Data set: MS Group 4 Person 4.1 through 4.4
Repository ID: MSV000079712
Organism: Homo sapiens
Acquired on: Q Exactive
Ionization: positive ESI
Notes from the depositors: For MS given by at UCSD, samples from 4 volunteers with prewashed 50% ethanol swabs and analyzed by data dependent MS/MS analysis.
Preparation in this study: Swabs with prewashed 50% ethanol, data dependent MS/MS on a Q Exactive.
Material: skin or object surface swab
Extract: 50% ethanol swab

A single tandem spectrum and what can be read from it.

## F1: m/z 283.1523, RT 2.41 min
89.060 12 C4H9O2+ (loss of C9H15NaO3)
93.070 8 C7H9+ (loss of C6H15NaO5)
95.050 12 C6H7O+ (loss of C7H17NaO4)
95.086 7 C7H11+ (loss of C6H13NaO5)
97.065 8 C6H9O+ (loss of C7H15NaO4)
99.044 20 C5H7O2+ (loss of C8H17NaO3)
107.086 7 C8H11+ (loss of C5H13NaO5)
109.065 10 C7H9O+ (loss of C6H15NaO4)
111.081 8 C7H11O+ (loss of C6H13NaO4)
114.092 33
121.029 18 C7H5O2+ (loss of C6H19NaO3)
123.042 20 C5H8NaO2+ (loss of C8H16O3)
123.081 10 C8H11O+ (loss of C5H13NaO4)
125.096 7 C8H13O+ (loss of C5H11NaO4)
127.075 7 C7H11O2+ (loss of C6H13NaO3)
139.075 9 C8H11O2+ (loss of C5H13NaO3)
165.090 19
167.069 7 C7H12NaO3+ (loss of C6H12O2)
183.102 9 C10H15O3+ (loss of C3H9NaO2)
189.091 7
205.122 7 C13H17O2+ (loss of H7NaO3)
207.101 10
225.111 11
247.133 12
251.125 100 C12H20NaO4+ (loss of CH4O)
252.129 19
265.142 21 C13H22NaO4+ (loss of H2O)
283.151 55 C13H24NaO5+ precursor
ID: Tentative composition C13H24NaO5+. A better scan would help confirm this.
